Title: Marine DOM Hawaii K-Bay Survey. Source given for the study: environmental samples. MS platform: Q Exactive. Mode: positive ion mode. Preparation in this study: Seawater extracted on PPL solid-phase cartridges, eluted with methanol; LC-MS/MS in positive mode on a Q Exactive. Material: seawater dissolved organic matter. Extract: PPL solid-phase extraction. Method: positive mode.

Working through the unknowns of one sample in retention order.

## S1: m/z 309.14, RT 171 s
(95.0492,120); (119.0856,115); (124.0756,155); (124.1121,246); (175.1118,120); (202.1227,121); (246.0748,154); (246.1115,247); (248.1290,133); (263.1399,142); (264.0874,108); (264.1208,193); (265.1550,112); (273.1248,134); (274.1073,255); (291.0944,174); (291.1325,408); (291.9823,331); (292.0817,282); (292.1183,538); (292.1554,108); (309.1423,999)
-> Probably not a sample metabolite as such: calcium adduct ion, CaC12H29O4S+. Confidence 0.65.

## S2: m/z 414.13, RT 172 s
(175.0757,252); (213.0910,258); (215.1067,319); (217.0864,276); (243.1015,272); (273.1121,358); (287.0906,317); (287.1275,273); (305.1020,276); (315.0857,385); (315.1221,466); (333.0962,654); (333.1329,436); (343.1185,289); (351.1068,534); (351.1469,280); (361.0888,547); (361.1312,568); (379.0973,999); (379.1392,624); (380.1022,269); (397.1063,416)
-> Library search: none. Formula: undetermined.

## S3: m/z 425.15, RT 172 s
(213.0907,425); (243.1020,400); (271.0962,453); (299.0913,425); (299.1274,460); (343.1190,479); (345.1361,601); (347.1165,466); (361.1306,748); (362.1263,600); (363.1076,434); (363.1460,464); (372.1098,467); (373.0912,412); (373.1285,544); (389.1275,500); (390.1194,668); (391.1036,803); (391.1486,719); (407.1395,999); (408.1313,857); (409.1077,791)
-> Reads as metal adduct ion. Confidence 0.51.
